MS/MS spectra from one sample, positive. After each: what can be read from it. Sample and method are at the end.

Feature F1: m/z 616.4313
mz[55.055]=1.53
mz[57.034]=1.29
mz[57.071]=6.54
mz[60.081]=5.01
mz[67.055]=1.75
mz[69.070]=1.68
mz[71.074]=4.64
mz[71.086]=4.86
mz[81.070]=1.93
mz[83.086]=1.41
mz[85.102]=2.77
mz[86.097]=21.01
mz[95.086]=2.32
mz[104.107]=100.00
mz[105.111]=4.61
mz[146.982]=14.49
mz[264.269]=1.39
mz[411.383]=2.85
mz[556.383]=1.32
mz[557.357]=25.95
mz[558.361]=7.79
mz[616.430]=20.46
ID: C31H64NNaO7P+; most likely C31H64NO7P as [M+Na]+. No structure assigned. Estimated probability 0.89. It comes off at 3.4 min.
Assigned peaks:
- 57.071 C4H9+
- 60.081 C3H10N+
- 71.086 C5H11+
- 86.097 C5H12N+
- 104.107 C5H14NO+
- 146.982 C2H5NaO4P+
- 557.357 C28H55NaO7P+ loss of C3H9N
- 616.430 C31H64NNaO7P+ (precursor)

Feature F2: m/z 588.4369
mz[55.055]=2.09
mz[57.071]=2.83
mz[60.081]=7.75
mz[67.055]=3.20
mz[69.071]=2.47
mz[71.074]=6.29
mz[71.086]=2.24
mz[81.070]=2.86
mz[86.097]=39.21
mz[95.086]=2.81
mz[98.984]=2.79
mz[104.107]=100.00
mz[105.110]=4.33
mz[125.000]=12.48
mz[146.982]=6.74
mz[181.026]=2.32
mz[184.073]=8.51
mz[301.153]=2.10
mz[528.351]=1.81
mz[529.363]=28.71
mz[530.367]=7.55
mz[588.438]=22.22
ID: Probably LPC O-22:0, C30H64NO6P, as [M+Na]+. Estimated probability 0.73. It comes off at 3.4 min.
Assigned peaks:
- 60.081 C3H10N+
- 86.097 C5H12N+
- 104.107 C5H14NO+
- 146.982 C2H5NaO4P+
- 529.363 C27H55NaO6P+ loss of C3H9N
- 588.438 C30H64NNaO6P+ (precursor)

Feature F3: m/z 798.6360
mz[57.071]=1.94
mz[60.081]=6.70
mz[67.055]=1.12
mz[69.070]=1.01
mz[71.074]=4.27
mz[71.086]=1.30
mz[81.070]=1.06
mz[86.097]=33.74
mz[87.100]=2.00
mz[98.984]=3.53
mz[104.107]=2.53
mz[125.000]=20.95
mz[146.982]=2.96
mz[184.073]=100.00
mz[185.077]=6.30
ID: Probably PC O-38:3, C46H88NO7P, as [M+H]+. This scan alone may not settle the call. Estimated probability 0.86. It comes off at 3.4 min.
Assigned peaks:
- 60.081 C3H10N+
- 86.097 C5H12N+
- 125.000 C2H6O4P+
- 184.073 C5H15NO4P+

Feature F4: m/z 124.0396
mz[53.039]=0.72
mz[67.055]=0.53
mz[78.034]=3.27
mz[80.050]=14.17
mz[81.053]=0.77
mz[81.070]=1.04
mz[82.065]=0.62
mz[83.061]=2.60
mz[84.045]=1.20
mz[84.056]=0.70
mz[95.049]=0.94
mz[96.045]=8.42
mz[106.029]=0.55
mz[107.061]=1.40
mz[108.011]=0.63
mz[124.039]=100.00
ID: [M+H]+ of C6H5NO2; best candidate, uncertain: nicotinic acid, O=C(O)c1cccnc1. Class: Pyridines and derivatives. Estimated probability 0.66. It comes off at 3.4 min.
Assigned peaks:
- 53.039 C4H5+ loss of C2HNO2
- 78.034 C5H4N+ loss of CH2O2
- 80.050 C5H6N+ loss of CO2
- 96.045 C5H6NO+ loss of CO
- 124.039 C6H6NO2+ (precursor)
Structure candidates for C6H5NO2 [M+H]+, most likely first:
- nicotinic acid, O=C(O)c1cccnc1: 66%
- other: 34%

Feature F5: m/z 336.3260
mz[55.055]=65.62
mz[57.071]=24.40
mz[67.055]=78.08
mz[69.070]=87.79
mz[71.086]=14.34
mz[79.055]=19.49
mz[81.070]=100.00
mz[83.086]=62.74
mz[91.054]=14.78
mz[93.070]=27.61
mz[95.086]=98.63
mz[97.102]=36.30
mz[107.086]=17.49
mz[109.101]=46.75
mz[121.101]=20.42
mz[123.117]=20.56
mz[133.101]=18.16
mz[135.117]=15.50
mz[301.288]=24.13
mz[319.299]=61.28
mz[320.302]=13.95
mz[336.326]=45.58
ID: Tentatively the lipid FA 22:2 amide (C22H41NO, [M+H]+). Estimated probability 0.61. It comes off at 3.4 min.
Assigned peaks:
- 55.055 C4H7+
- 57.071 C4H9+
- 67.055 C5H7+
- 69.070 C5H9+
- 71.086 C5H11+
- 79.055 C6H7+
- 81.070 C6H9+
- 83.086 C6H11+
- 91.054 C7H7+
- 93.070 C7H9+
- 95.086 C7H11+
- 97.102 C7H13+
- 107.086 C8H11+
- 109.101 C8H13+
- 121.101 C9H13+
- 123.117 C9H15+
- 133.101 C10H13+
- 135.117 C10H15+
- 301.288 C22H37+ loss of H2O + NH3
- 319.299 C22H39O+ loss of NH3
- 336.326 C22H42NO+ (precursor)

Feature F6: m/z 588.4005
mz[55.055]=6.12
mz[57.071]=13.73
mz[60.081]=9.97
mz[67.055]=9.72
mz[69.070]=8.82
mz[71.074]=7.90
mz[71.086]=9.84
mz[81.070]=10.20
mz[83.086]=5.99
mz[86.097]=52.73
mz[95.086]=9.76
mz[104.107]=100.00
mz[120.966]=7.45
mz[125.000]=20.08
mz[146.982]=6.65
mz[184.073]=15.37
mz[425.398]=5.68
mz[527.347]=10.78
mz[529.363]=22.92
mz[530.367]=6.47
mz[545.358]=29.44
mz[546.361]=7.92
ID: Probably LPC 21:0, C29H60NO7P, as [M+Na]+. Estimated probability 0.74. It comes off at 3.4 min.
Assigned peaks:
- 55.055 C4H7+
- 57.071 C4H9+
- 60.081 C3H10N+
- 67.055 C5H7+
- 69.070 C5H9+
- 71.086 C5H11+
- 81.070 C6H9+
- 83.086 C6H11+
- 86.097 C5H12N+
- 95.086 C7H11+
- 104.107 C5H14NO+
- 146.982 C2H5NaO4P+
- 425.398 C27H53O3+
- 527.347 C27H53NaO6P+ loss of C2H7NO
- 529.363 C27H55NaO6P+ loss of C2H5NO
- 545.358 C27H55NaO7P+ loss of C2H5N

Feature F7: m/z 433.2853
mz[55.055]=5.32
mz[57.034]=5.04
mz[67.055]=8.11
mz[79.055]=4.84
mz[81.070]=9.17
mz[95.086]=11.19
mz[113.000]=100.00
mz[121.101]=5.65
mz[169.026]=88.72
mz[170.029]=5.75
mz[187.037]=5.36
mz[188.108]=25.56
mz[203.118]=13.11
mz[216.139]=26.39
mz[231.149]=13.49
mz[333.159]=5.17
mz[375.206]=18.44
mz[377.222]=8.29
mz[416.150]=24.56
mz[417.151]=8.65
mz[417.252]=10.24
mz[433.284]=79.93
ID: Ion formula probably C28H37N2O2+. This scan alone may not settle the call. It comes off at 3.5 min.

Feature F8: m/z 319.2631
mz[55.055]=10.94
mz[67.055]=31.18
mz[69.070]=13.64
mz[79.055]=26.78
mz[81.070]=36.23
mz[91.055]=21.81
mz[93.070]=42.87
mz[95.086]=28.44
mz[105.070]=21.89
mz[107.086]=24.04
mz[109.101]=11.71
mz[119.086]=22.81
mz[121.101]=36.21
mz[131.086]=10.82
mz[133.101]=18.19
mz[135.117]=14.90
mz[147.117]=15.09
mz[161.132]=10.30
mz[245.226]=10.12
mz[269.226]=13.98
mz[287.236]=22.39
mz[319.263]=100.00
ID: Tentatively the lipid FA 20:3;O methyl ester (C21H36O3, [M+H-H2O]+). Estimated probability 0.74. It comes off at 3.5 min.
Assigned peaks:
- 55.055 C4H7+
- 67.055 C5H7+
- 69.070 C5H9+
- 79.055 C6H7+
- 81.070 C6H9+
- 91.055 C7H7+
- 93.070 C7H9+
- 95.086 C7H11+
- 105.070 C8H9+
- 107.086 C8H11+
- 109.101 C8H13+
- 119.086 C9H11+
- 121.101 C9H13+
- 131.086 C10H11+
- 133.101 C10H13+
- 135.117 C10H15+
- 147.117 C11H15+
- 161.132 C12H17+
- 245.226 C18H29+ loss of C3H6O2
- 269.226 C20H29+ loss of CH6O2
- 287.236 C20H31O+ loss of CH4O
- 319.263 C21H35O2+ (precursor)

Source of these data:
Organism: Mus musculus
Mass spectrometer: Q Exactive Plus
Time: 10 days of treatment
Treatment: carnitine
Intestine segment position: B
Material: large intestine tissue
Health: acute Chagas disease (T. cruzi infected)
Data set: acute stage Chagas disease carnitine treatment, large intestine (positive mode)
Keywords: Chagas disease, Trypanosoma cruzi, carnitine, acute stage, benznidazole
